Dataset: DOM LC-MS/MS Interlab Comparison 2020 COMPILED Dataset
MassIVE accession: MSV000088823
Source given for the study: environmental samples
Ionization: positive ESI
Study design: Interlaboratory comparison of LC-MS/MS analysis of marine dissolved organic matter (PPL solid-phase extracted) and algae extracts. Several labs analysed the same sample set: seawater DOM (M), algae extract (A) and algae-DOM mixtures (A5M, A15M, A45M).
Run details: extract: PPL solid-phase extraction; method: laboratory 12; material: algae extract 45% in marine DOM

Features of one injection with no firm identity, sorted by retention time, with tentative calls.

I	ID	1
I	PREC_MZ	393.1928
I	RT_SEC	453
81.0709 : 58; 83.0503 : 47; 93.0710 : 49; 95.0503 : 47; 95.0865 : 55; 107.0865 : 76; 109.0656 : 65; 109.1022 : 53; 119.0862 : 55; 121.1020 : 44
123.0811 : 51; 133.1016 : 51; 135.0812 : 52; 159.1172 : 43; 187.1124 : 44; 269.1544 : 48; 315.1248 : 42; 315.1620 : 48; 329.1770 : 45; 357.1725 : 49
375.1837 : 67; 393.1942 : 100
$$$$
Likely formula C21H28O7 ([M+H]+, ion C21H29O7+).
Peak assignments: 81.0709 C6H9+ | 83.0503 C5H7O+ | 93.0710 C7H9+ | 95.0503 C6H7O+ | 95.0865 C7H11+ | 107.0865 C8H11+ | 109.0656 C7H9O+ | 109.1022 C8H13+ | 119.0862 C9H11+ | 159.1172 C12H15+ | 187.1124 C13H15O+ | 269.1544 C18H21O2+ | 315.1248 C18H19O5+ loss of C3H10O2 | 315.1620 C19H23O4+ loss of C2H6O3 | 329.1770 C20H25O4+ loss of CH2O2 + H2O | 357.1725 C21H25O5+ loss of 2 H2O | 375.1837 C21H27O6+ loss of H2O | 393.1942 C21H29O7+ (precursor)
Structure candidates for C21H28O7 [M+H]+, most likely first: 0.07 Nothospondin, COC1=C(C)C2CC(=O)OC3CC4C(C)C(O)C(O)C(=O)C4(C)C(C1=O)C32C | 0.06 COC1=C(C)C2CC(=O)OC3C(O)C4C(C)CC(O)C(=O)C4(C)C(C1=O)C23C | 0.87 other

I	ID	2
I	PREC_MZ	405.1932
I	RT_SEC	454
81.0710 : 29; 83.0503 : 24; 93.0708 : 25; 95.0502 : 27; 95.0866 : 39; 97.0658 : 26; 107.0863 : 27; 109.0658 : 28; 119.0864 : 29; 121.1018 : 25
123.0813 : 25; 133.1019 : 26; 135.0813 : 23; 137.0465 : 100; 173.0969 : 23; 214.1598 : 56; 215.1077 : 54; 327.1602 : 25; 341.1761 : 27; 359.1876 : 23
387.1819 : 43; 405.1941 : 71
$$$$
Likely formula C22H28O7 ([M+H]+, ion C22H29O7+).
Peak assignments: 81.0710 C6H9+ | 83.0503 C5H7O+ | 93.0708 C7H9+ | 95.0502 C6H7O+ | 95.0866 C7H11+ | 97.0658 C6H9O+ | 107.0863 C8H11+ | 109.0658 C7H9O+ | 119.0864 C9H11+ | 173.0969 C12H13O+ | 215.1077 C14H15O2+ | 327.1602 C20H23O4+ loss of C2H6O3 | 341.1761 C21H25O4+ loss of CH2O2 + H2O | 359.1876 C21H27O5+ loss of CH2O2 | 387.1819 C22H27O6+ loss of H2O | 405.1941 C22H29O7+ (precursor)
Structure candidates for C22H28O7 [M+H]+, most likely first: 0.20 Scytalidic-acid, CCCCCC1CC2=C(CC(O)(CCCC)CC3=C1C(=O)OC3=O)C(=O)OC2=O | 0.80 other

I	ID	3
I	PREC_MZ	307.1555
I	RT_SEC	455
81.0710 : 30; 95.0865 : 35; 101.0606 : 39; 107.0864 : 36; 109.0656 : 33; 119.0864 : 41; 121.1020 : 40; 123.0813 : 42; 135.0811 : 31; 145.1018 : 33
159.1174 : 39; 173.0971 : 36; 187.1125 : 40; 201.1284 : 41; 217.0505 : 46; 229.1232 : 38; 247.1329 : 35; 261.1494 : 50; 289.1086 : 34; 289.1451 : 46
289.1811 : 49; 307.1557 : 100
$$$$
Likely formula C17H22O5 ([M+H]+, ion C17H23O5+).
Peak assignments: 81.0710 C6H9+ | 95.0865 C7H11+ | 101.0606 C5H9O2+ | 107.0864 C8H11+ | 109.0656 C7H9O+ | 119.0864 C9H11+ | 145.1018 C11H13+ | 159.1174 C12H15+ | 173.0971 C12H13O+ | 187.1125 C13H15O+ | 201.1284 C14H17O+ | 229.1232 C15H17O2+ loss of C2H6O3 | 247.1329 C15H19O3+ loss of C2H4O2 | 261.1494 C16H21O3+ loss of CH2O2 | 289.1451 C17H21O4+ loss of H2O | 307.1557 C17H23O5+ (precursor)
Structure candidates for C17H22O5 [M+H]+, most likely first: 0.34 Tenulin, CC1CC2OC(=O)C3(C)C2C(OC3(C)O)C2(C)C(=O)C=CC12 | 0.08 Arnicolide A, CC(=O)OC1C2C(CC(C)C3C=CC(=O)C31C)OC(=O)C2C | 0.58 other

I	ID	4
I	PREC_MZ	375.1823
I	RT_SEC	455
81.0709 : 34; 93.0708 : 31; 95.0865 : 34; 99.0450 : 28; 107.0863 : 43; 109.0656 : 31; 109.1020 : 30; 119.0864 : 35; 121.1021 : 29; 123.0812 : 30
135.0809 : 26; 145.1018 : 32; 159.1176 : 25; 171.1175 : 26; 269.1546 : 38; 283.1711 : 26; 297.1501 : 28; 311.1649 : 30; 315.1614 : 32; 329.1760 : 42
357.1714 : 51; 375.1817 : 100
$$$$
Likely formula C21H26O6 ([M+H]+, ion C21H27O6+).
Peak assignments: 81.0709 C6H9+ | 93.0708 C7H9+ | 95.0865 C7H11+ | 99.0450 C5H7O2+ | 107.0863 C8H11+ | 109.0656 C7H9O+ | 109.1020 C8H13+ | 119.0864 C9H11+ | 145.1018 C11H13+ | 159.1176 C12H15+ | 171.1175 C13H15+ | 269.1546 C18H21O2+ | 283.1711 C19H23O2+ loss of C2H4O4 | 297.1501 C19H21O3+ loss of C2H6O3 | 311.1649 C20H23O3+ loss of CH2O2 + H2O | 315.1614 C19H23O4+ loss of C2H4O2 | 329.1760 C20H25O4+ loss of CH2O2 | 357.1714 C21H25O5+ loss of H2O | 375.1817 C21H27O6+ (precursor)

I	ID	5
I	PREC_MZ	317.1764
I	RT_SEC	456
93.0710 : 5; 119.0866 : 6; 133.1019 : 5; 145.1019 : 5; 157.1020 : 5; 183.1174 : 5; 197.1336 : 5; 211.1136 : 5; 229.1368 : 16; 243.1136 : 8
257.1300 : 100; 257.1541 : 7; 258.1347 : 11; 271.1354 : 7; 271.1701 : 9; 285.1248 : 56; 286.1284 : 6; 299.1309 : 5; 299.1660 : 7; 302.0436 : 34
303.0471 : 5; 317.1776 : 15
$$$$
Likely formula C19H24O4 ([M+H]+, ion C19H25O4+). Some main peaks are unassigned, so the spectrum may be mixed.

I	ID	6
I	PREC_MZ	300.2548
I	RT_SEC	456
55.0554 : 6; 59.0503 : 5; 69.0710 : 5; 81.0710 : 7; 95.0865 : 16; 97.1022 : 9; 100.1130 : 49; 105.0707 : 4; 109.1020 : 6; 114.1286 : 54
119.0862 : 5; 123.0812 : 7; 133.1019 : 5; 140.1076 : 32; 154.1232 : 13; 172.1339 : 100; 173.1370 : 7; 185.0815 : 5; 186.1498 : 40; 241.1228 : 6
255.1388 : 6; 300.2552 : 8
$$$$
Best ion formula, uncertain: C17H34NO3+.
Peak assignments: 55.0554 C4H7+ | 59.0503 C3H7O+ | 69.0710 C5H9+ | 81.0710 C6H9+ | 95.0865 C7H11+ | 97.1022 C7H13+ | 100.1130 C6H14N+ | 105.0707 C8H9+ | 109.1020 C8H13+ | 114.1286 C7H16N+ | 119.0862 C9H11+ | 140.1076 C8H14NO+ | 154.1232 C9H16NO+ | 172.1339 C9H18NO2+ | 186.1498 C10H20NO2+ | 300.2552 C17H34NO3+ (precursor)

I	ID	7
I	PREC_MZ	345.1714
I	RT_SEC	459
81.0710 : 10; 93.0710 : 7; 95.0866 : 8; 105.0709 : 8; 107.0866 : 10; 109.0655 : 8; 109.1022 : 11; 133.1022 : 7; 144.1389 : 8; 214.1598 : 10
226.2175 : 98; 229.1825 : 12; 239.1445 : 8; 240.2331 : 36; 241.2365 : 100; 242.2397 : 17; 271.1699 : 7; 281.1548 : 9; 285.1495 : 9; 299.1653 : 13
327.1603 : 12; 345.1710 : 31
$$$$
Likely formula C20H24O5 ([M+H]+, ion C20H25O5+). Some main peaks are unassigned, so the spectrum may be mixed.

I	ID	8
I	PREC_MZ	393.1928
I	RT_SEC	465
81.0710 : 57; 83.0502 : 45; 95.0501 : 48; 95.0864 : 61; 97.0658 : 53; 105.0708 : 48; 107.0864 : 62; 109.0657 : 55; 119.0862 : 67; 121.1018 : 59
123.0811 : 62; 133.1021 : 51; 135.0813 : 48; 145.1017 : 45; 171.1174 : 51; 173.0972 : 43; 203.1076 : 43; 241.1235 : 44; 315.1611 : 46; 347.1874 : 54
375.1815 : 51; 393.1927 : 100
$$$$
Likely formula C21H28O7 ([M+H]+, ion C21H29O7+).
Peak assignments: 81.0710 C6H9+ | 83.0502 C5H7O+ | 95.0501 C6H7O+ | 95.0864 C7H11+ | 97.0658 C6H9O+ | 105.0708 C8H9+ | 107.0864 C8H11+ | 109.0657 C7H9O+ | 119.0862 C9H11+ | 145.1017 C11H13+ | 171.1174 C13H15+ | 173.0972 C12H13O+ | 203.1076 C13H15O2+ | 241.1235 C16H17O2+ | 315.1611 C19H23O4+ loss of C2H6O3 | 347.1874 C20H27O5+ loss of CH2O2 | 375.1815 C21H27O6+ loss of H2O | 393.1927 C21H29O7+ (precursor)

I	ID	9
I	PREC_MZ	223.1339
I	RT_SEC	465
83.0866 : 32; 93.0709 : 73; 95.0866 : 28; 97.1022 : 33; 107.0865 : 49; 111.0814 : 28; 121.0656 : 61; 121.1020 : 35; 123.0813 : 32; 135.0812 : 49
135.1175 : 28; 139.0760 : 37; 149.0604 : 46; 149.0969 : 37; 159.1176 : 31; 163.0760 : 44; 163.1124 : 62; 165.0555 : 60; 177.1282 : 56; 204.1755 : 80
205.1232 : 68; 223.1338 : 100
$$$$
Ion formula C13H19O3+; adduct and structure open.
Peak assignments: 83.0866 C6H11+ | 93.0709 C7H9+ | 95.0866 C7H11+ | 97.1022 C7H13+ | 107.0865 C8H11+ | 111.0814 C7H11O+ | 121.0656 C8H9O+ | 135.1175 C10H15+ loss of C3H4O3 | 139.0760 C8H11O2+ loss of C5H8O | 149.0604 C9H9O2+ loss of C4H10O | 149.0969 C10H13O+ loss of C3H6O2 | 159.1176 C12H15+ loss of CH2O2 + H2O | 163.0760 C10H11O2+ loss of C3H8O | 163.1124 C11H15O+ loss of C2H4O2 | 165.0555 C9H9O3+ loss of C4H10 | 177.1282 C12H17O+ loss of CH2O2 | 205.1232 C13H17O2+ loss of H2O | 223.1338 C13H19O3+ (precursor)

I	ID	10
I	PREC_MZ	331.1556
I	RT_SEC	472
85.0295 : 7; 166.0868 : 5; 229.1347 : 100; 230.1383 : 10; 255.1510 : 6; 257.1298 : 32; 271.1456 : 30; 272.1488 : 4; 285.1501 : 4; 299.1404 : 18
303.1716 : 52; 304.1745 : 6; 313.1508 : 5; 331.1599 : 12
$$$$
Best ion formula, uncertain: C19H23O5+. A better scan would help confirm this. Some main peaks are unassigned, so the spectrum may be mixed.

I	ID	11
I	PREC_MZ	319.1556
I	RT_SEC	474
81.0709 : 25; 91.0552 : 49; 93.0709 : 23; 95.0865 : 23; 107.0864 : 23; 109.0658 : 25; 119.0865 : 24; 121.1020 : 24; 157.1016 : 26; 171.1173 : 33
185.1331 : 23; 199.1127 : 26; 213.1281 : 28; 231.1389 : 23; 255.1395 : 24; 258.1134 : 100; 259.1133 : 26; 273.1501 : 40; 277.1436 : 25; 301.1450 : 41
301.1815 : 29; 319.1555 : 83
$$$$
Likely formula C18H22O5 ([M+H]+, ion C18H23O5+).
Peak assignments: 81.0709 C6H9+ | 91.0552 C7H7+ | 93.0709 C7H9+ | 95.0865 C7H11+ | 107.0864 C8H11+ | 109.0658 C7H9O+ | 119.0865 C9H11+ | 157.1016 C12H13+ | 171.1173 C13H15+ | 185.1331 C14H17+ | 199.1127 C14H15O+ | 213.1281 C15H17O+ | 231.1389 C15H19O2+ loss of C3H4O3 | 255.1395 C17H19O2+ loss of CH2O2 + H2O | 273.1501 C17H21O3+ loss of CH2O2 | 277.1436 C16H21O4+ loss of C2H2O | 301.1450 C18H21O4+ loss of H2O | 319.1555 C18H23O5+ (precursor)

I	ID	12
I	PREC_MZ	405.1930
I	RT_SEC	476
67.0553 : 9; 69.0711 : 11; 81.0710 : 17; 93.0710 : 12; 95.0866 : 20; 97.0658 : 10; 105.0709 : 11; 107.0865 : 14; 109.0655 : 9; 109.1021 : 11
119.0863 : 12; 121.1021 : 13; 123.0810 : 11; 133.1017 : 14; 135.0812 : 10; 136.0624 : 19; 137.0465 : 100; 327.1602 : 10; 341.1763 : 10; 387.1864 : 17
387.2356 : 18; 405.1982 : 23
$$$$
Likely formula C22H28O7 ([M+H]+, ion C22H29O7+).
Peak assignments: 67.0553 C5H7+ | 69.0711 C5H9+ | 81.0710 C6H9+ | 93.0710 C7H9+ | 95.0866 C7H11+ | 97.0658 C6H9O+ | 105.0709 C8H9+ | 107.0865 C8H11+ | 109.0655 C7H9O+ | 109.1021 C8H13+ | 119.0863 C9H11+ | 327.1602 C20H23O4+ loss of C2H6O3 | 341.1763 C21H25O4+ loss of CH2O2 + H2O

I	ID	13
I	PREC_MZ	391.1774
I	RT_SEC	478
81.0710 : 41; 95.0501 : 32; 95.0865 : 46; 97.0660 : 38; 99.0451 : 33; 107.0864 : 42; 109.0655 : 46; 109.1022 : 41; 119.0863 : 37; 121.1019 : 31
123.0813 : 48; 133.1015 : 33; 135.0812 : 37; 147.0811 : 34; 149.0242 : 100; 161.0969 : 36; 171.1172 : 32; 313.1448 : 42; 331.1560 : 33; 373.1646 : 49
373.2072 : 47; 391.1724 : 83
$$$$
Formula candidates: C21H27O7+ 0.87. The first would be C21H26O7 as [M+H]+. If C21H27O7+: assigned ions: 373.1646 C21H25O6+, 331.1560 C19H23O5+, 313.1448 C19H21O4+, 171.1172 C13H15+, 161.0969 C11H13O+, 149.0242 C8H5O3+, 147.0811 C10H11O+, 119.0863 C9H11+, 109.1022 C8H13+, 109.0655 C7H9O+, 107.0864 C8H11+, 99.0451 C5H7O2+, 97.0660 C6H9O+, 95.0865 C7H11+, 95.0501 C6H7O+, 81.0710 C6H9+. Mass differences fit C2H4O2 to 331.1560.

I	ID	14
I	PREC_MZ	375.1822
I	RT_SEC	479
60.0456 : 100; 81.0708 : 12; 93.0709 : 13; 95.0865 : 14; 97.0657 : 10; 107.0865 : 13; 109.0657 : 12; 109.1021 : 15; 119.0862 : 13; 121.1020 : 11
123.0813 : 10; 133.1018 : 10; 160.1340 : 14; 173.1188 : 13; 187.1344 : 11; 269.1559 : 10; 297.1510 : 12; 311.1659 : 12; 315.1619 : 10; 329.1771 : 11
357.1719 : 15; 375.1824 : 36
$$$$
Likely formula C21H26O6 ([M+H]+, ion C21H27O6+).
Peak assignments: 81.0708 C6H9+ | 93.0709 C7H9+ | 95.0865 C7H11+ | 97.0657 C6H9O+ | 107.0865 C8H11+ | 109.0657 C7H9O+ | 109.1021 C8H13+ | 119.0862 C9H11+ | 173.1188 C9H17O3+ | 187.1344 C10H19O3+ | 269.1559 C18H21O2+ | 297.1510 C19H21O3+ loss of C2H6O3 | 311.1659 C20H23O3+ loss of CH2O2 + H2O | 315.1619 C19H23O4+ loss of C2H4O2 | 329.1771 C20H25O4+ loss of CH2O2 | 357.1719 C21H25O5+ loss of H2O | 375.1824 C21H27O6+ (precursor)

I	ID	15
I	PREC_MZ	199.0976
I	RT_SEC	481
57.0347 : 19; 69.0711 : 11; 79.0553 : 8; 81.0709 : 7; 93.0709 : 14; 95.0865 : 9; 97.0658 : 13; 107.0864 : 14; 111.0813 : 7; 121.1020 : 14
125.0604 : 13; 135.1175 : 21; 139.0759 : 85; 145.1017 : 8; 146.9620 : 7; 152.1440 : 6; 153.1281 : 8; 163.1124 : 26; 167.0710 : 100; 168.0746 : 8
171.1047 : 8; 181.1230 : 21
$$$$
Likely formula C10H14O4 ([M+H]+, ion C10H15O4+).
Peak assignments: 57.0347 C3H5O+ | 69.0711 C5H9+ | 79.0553 C6H7+ | 81.0709 C6H9+ | 93.0709 C7H9+ | 95.0865 C7H11+ | 97.0658 C6H9O+ | 107.0864 C8H11+ loss of C2H4O4 | 111.0813 C7H11O+ loss of C3H4O3 | 125.0604 C7H9O2+ loss of C3H6O2 | 139.0759 C8H11O2+ loss of C2H4O2 | 167.0710 C9H11O3+ loss of CH4O

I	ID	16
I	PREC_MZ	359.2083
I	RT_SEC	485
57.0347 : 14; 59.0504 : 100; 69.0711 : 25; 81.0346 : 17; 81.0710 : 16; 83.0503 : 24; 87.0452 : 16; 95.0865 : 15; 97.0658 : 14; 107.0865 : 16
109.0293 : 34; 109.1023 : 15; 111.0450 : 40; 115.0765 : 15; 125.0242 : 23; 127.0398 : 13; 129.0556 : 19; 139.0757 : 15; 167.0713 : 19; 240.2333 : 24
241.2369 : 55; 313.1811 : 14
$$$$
Likely formula C18H30O7 ([M+H]+, ion C18H31O7+).
Peak assignments: 57.0347 C3H5O+ | 59.0504 C3H7O+ | 69.0711 C5H9+ | 81.0346 C5H5O+ | 81.0710 C6H9+ | 83.0503 C5H7O+ | 87.0452 C4H7O2+ | 95.0865 C7H11+ | 97.0658 C6H9O+ | 107.0865 C8H11+ | 109.0293 C6H5O2+ | 109.1023 C8H13+ | 111.0450 C6H7O2+ | 115.0765 C6H11O2+ | 125.0242 C6H5O3+ | 127.0398 C6H7O3+ | 129.0556 C6H9O3+ | 139.0757 C8H11O2+ | 167.0713 C9H11O3+

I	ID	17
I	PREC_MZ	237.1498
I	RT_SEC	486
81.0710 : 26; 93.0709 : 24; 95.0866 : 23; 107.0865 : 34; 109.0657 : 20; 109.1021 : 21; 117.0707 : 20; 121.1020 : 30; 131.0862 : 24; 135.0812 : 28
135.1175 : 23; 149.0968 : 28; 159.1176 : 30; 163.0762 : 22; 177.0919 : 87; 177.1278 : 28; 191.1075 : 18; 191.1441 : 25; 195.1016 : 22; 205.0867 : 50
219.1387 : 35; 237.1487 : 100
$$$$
Likely formula C14H20O3 ([M+H]+, ion C14H21O3+).
Peak assignments: 81.0710 C6H9+ | 93.0709 C7H9+ | 95.0866 C7H11+ | 107.0865 C8H11+ | 109.0657 C7H9O+ | 109.1021 C8H13+ | 117.0707 C9H9+ | 131.0862 C10H11+ | 135.1175 C10H15+ | 149.0968 C10H13O+ loss of C4H8O2 | 159.1176 C12H15+ loss of C2H6O3 | 163.0762 C10H11O2+ loss of C4H10O | 177.0919 C11H13O2+ loss of C3H8O | 177.1278 C12H17O+ loss of C2H4O2 | 191.1075 C12H15O2+ loss of C2H6O | 191.1441 C13H19O+ loss of CH2O2 | 195.1016 C11H15O3+ loss of C3H6 | 219.1387 C14H19O2+ loss of H2O | 237.1487 C14H21O3+ (precursor)
Structure candidates for C14H20O3 [M+H]+, most likely first: 0.12 CC(=O)C=C(C)C12OOC(C=C1C)CC2(C)C | 0.04 foedanolide, CCCCC1C(=O)C(C)=C(C)C12CCC(=O)O2 | 0.84 other

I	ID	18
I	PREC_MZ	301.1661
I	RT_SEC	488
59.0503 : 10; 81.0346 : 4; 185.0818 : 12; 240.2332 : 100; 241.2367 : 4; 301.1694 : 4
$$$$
Best ion formula, uncertain: C15H25O6+. Some main peaks are unassigned, so the spectrum may be mixed.

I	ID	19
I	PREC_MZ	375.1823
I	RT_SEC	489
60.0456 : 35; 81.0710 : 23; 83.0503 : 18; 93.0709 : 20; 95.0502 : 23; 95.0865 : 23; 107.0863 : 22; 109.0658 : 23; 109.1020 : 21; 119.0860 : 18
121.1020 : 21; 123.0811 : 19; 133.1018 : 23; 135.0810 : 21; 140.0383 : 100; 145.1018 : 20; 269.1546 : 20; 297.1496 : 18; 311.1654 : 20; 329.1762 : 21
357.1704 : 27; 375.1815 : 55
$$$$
Likely formula C21H26O6 ([M+H]+, ion C21H27O6+).
Peak assignments: 81.0710 C6H9+ | 83.0503 C5H7O+ | 93.0709 C7H9+ | 95.0502 C6H7O+ | 95.0865 C7H11+ | 107.0863 C8H11+ | 109.0658 C7H9O+ | 109.1020 C8H13+ | 119.0860 C9H11+ | 145.1018 C11H13+ | 269.1546 C18H21O2+ | 297.1496 C19H21O3+ loss of C2H6O3 | 311.1654 C20H23O3+ loss of CH2O2 + H2O | 329.1762 C20H25O4+ loss of CH2O2 | 357.1704 C21H25O5+ loss of H2O | 375.1815 C21H27O6+ (precursor)

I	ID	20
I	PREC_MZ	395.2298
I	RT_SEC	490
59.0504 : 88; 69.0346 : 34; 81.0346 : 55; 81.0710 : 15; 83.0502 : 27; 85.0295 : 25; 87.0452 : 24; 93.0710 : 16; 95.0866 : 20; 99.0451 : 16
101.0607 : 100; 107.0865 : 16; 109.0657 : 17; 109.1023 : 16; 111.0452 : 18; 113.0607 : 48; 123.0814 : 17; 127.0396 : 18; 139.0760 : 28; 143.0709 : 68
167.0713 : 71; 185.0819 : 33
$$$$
Best ion formula, uncertain: C18H35O9+.
Peak assignments: 59.0504 C3H7O+ | 69.0346 C4H5O+ | 81.0346 C5H5O+ | 81.0710 C6H9+ | 83.0502 C5H7O+ | 85.0295 C4H5O2+ | 87.0452 C4H7O2+ | 93.0710 C7H9+ | 95.0866 C7H11+ | 99.0451 C5H7O2+ | 101.0607 C5H9O2+ | 107.0865 C8H11+ | 109.0657 C7H9O+ | 109.1023 C8H13+ | 111.0452 C6H7O2+ | 113.0607 C6H9O2+ | 127.0396 C6H7O3+ | 139.0760 C8H11O2+ | 143.0709 C7H11O3+ | 167.0713 C9H11O3+ | 185.0819 C9H13O4+

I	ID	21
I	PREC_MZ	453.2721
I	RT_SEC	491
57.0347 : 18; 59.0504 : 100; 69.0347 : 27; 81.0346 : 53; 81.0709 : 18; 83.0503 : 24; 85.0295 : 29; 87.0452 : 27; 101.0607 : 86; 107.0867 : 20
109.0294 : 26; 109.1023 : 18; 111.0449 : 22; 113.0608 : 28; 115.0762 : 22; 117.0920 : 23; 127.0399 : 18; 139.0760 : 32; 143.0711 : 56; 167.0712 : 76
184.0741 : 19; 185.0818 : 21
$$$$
Likely formula C21H40O10 ([M+H]+, ion C21H41O10+).
Peak assignments: 57.0347 C3H5O+ | 59.0504 C3H7O+ | 69.0347 C4H5O+ | 81.0346 C5H5O+ | 81.0709 C6H9+ | 83.0503 C5H7O+ | 85.0295 C4H5O2+ | 87.0452 C4H7O2+ | 101.0607 C5H9O2+ | 107.0867 C8H11+ | 109.0294 C6H5O2+ | 109.1023 C8H13+ | 111.0449 C6H7O2+ | 113.0608 C6H9O2+ | 115.0762 C6H11O2+ | 117.0920 C6H13O2+ | 127.0399 C6H7O3+ | 139.0760 C8H11O2+ | 143.0711 C7H11O3+ | 167.0712 C9H11O3+ | 184.0741 C9H12O4+• | 185.0818 C9H13O4+

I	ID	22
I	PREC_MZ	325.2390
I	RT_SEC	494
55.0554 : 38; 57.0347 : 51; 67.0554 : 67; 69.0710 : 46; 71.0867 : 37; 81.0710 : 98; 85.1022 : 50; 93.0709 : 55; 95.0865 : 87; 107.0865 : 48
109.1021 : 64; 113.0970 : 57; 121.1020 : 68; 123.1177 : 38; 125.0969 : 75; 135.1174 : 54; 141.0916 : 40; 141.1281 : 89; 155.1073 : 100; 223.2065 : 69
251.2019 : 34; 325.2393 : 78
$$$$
Tentatively the lipid MG 16:2;O (C19H34O5, [M+H-H2O]+).
Peak assignments: 55.0554 C4H7+ | 57.0347 C3H5O+ | 67.0554 C5H7+ | 69.0710 C5H9+ | 71.0867 C5H11+ | 81.0710 C6H9+ | 85.1022 C6H13+ | 93.0709 C7H9+ | 95.0865 C7H11+ | 107.0865 C8H11+ | 109.1021 C8H13+ | 113.0970 C7H13O+ | 123.1177 C9H15+ | 125.0969 C8H13O+ | 135.1174 C10H15+ | 141.0916 C8H13O2+ | 141.1281 C9H17O+ | 155.1073 C9H15O2+ | 223.2065 C15H27O+ | 251.2019 C16H27O2+ loss of C3H6O2 | 325.2393 C19H33O4+ (precursor)
